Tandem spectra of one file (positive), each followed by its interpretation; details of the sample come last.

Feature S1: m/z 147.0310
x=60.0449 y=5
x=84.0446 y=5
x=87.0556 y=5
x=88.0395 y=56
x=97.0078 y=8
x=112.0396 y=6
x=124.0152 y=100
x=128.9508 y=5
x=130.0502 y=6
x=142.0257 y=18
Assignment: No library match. No confident formula. Fragments with one fitting formula: 112.0396 C5H6NO2+, 87.0556 C3H7N2O+. Retention time: 78 s.

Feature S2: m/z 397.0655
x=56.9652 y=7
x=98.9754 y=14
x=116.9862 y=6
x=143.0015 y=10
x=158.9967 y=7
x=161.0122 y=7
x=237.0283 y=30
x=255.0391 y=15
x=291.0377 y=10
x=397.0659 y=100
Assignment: Probably not a sample metabolite as such: calcium adduct ion, CaC12H21O12+. Confidence 0.77. Retention time: 79 s.

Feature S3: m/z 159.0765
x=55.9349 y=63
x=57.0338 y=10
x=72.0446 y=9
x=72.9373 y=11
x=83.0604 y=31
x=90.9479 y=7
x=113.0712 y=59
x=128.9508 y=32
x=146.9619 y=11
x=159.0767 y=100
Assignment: Tentative composition C6H11N2O3+. Retention time: 81 s.

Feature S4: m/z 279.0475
x=69.0337 y=6 = C4H5O+
x=81.0337 y=48 = C5H5O+
x=85.0286 y=6 = C4H5O2+
x=98.9843 y=100 = H4O4P+
x=109.0286 y=47 = C6H5O2+
x=118.0865 y=10
x=149.0236 y=9
x=162.1127 y=17
x=163.0597 y=15
x=181.0710 y=40 = C6H13O6+ loss of H3PO4
Assignment: Ion C6H16O10P+, likely [M+H]+ of C6H15O10P; structure open. Confidence 0.85. Retention time: 82 s.
Structure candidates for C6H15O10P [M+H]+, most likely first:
  15% O=P(O)(O)OC(O)C(O)C(O)C(O)C(O)CO
  11% O=P(O)(O)OCC(O)C(O)C(O)C(O)C(O)O (in silico)
  74% something else

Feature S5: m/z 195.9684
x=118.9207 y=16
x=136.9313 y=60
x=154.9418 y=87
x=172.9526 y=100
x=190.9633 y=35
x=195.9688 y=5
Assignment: Reads as inorganic or metal-containing ion. Confidence 0.80. Retention time: 84 s.

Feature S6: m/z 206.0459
x=86.0968 y=10 = C5H12N+
x=100.0396 y=6 = C4H6NO2+
x=114.0551 y=4 = C5H8NO2+ loss of H5NaO2S
x=126.0887 y=1 = C5H13NNaO+ loss of SO3
x=128.0344 y=1
x=142.0503 y=1
x=146.0452 y=14
x=146.9725 y=26 = C2H4NaO4S+ loss of C3H9N
x=160.0606 y=7
x=206.0461 y=100 = precursor
Assignment: Likely choline sulfate, C[N+](C)(C)CCOS(=O)(=O)[O-] (C5H13NO4S, [M+Na]+). Confidence 0.80. Retention time: 84 s.
Structure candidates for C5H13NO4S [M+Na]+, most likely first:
  80% choline sulfate, C[N+](C)(C)CCOS(=O)(=O)[O-]
  20% something else

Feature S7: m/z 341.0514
x=59.0255 y=5
x=115.0368 y=34 = C3H8NaO3+
x=230.9933 y=14
x=243.0110 y=7
x=249.0039 y=12 = C6H10NaO7S+ loss of C3H8O3
x=341.0513 y=100 = precursor
Assignment: Ion C9H18NaO10S+, likely [M+Na]+ of C9H18O10S; structure open. Confidence 0.85. Retention time: 85 s.
Structure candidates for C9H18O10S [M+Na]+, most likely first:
  45% O=S(=O)(O)CC1OC(OCC(O)CO)C(O)C(O)C1O
  16% O=S(=O)(O)CC1OC(OC(CO)CO)C(O)C(O)C1O
  39% something else

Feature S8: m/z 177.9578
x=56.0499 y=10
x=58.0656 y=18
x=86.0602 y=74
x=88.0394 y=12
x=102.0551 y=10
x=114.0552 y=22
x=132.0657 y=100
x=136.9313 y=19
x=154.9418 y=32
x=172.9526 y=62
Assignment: Reads as inorganic or metal-containing ion. A better scan would help confirm this. Confidence 0.78. Retention time: 85 s.

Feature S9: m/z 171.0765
x=72.0447 y=4 = C3H6NO+ loss of C4H5NO2
x=89.0710 y=4 = C3H9N2O+ loss of C4H2O2
x=95.0606 y=8 = C5H7N2+ loss of C2H4O3
x=96.0684 y=43
x=97.0759 y=3 = C5H9N2+ loss of C2H2O3
x=125.0712 y=31 = C6H9N2O+ loss of CH2O2
x=171.0767 y=100 = precursor
Assignment: Tentatively 1-methyl-5-imidazolelactic acid, Cn1cncc1CC(O)C(=O)O (C7H10N2O3, [M+H]+). Confidence 0.63. Retention time: 88 s.
Structure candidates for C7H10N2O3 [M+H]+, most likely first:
  63% 1-methyl-5-imidazolelactic acid, Cn1cncc1CC(O)C(=O)O
  7% 2-hydroxy-3-(1-methylimidazol-4-yl)propanoic acid, Cn1cnc(CC(O)C(=O)O)c1
  30% something else

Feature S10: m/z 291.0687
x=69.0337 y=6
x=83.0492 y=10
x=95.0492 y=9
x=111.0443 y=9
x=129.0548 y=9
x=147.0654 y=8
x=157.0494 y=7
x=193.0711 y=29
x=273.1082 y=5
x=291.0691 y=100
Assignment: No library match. Formula candidates: C9H16NaO9+ (81% of fragment height). Fragments with one fitting formula: 147.0654 C6H11O4+, 129.0548 C6H9O3+, 111.0443 C6H7O2+, 95.0492 C6H7O+, 83.0492 C5H7O+, 69.0337 C4H5O+. Retention time: 89 s.

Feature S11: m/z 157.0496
x=55.0547 y=7 = C4H7+
x=65.0389 y=8 = C5H5+ loss of C2H4O4
x=67.0545 y=17 = C5H7+ loss of C2H2O4
x=83.0493 y=34 = C5H7O+ loss of C2H2O3
x=93.0336 y=9 = C6H5O+ loss of CH2O2 + H2O
x=95.0494 y=68 = C6H7O+ loss of CH2O3
x=105.0450 y=8
x=111.0443 y=27 = C6H7O2+ loss of CH2O2
x=111.0919 y=100
x=139.0388 y=6 = C7H7O3+ loss of H2O
Assignment: Ion formula C7H9O4+; adduct and structure open. Possibly formed in the source. Confidence 1.00. Retention time: 89 s.

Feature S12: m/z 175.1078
x=70.0653 y=17 = C4H8N+
x=83.0493 y=8 = C5H7O+ loss of C2H8N2O2
x=84.0446 y=100 = C4H6NO+ loss of C3H9NO2
x=85.0286 y=8 = C4H5O2+ loss of C3H10N2O
x=111.0443 y=8 = C6H7O2+ loss of CH8N2O
x=112.0760 y=14 = C6H10NO+ loss of CH5NO2
x=129.1024 y=26 = C6H13N2O+ loss of CH2O2
x=130.0500 y=17 = C5H8NO3+ loss of C2H7N
x=158.0814 y=86 = C7H12NO3+ loss of NH3
x=175.1075 y=23 = precursor
Assignment: Likely Theanine, CCNC(=O)CCC(N)C(=O)O (C7H14N2O3, [M+H]+). Confidence 0.86. Retention time: 90 s.
Structure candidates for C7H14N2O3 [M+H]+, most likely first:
  86% Theanine, CCNC(=O)CCC(N)C(=O)O
  14% something else

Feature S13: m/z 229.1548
x=58.0656 y=3 = C3H8N+
x=60.0812 y=4 = C3H10N+
x=70.0654 y=27 = C4H8N+
x=96.0812 y=1
x=114.0551 y=3 = C5H8NO2+
x=124.0758 y=1
x=142.0866 y=15 = C7H12NO2+ loss of C4H9NO
x=229.1550 y=100 = precursor
Assignment: [M]+ of C11H21N2O3; a weak lead is Tmap, CC(C(=O)N1CCCC1C(=O)[O-])[N+](C)(C)C or something close to it. Confidence 0.51. Retention time: 91 s.
Structure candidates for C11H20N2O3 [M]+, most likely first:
  44% Tmap, CC(C(=O)N1CCCC1C(=O)[O-])[N+](C)(C)C
  56% something else

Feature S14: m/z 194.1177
x=58.0655 y=16 = C3H8N+
x=102.0551 y=4 = C4H8NO2+ loss of C7H8
x=107.0494 y=20 = C7H7O+ loss of C4H9NO
x=135.0442 y=62 = C8H7O2+ loss of C3H9N
x=194.1178 y=100 = precursor
Assignment: [M]+ of C11H16NO2; a weak lead is (4-carboxyphenyl)methyl-trimethylazanium, C[N+](C)(C)Cc1ccc(C(=O)O)cc1 or something close to it. Confidence 0.52. Retention time: 92 s.
Structure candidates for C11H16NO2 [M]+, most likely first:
  35% (4-carboxyphenyl)methyl-trimethylazanium, C[N+](C)(C)Cc1ccc(C(=O)O)cc1
  6% (3-carboxyphenyl)methyl-trimethylazanium, C[N+](C)(C)Cc1cccc(C(=O)O)c1
  59% something else

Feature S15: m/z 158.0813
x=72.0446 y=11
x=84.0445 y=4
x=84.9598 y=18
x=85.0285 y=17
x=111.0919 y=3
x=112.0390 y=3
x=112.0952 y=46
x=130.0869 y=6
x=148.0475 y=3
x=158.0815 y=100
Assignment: Ion formula C7H12NO3+; adduct and structure open. A better scan would help confirm this. Retention time: 92 s.

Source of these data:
Species: Camellia sinensis
Instrument: Thermo Q-Exactive Focus
Study design: Chemical diversity of Chinese dark teas of different types, brands and storage ages was profiled by LC-MS. Metabolites shared between the teas and fungi isolated from them were compared.
Preparation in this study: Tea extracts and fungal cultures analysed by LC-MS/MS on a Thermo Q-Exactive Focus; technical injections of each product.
Factory: China Tea (Yunnan) Tea Industry Co. Ltd Menghai Factory
Treatment: Pu-erh tea
Material: dark tea leaves
Time: 1 years storage
Title: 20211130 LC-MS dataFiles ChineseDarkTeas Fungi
Tags: Chinese dark teas, fungi
Accession: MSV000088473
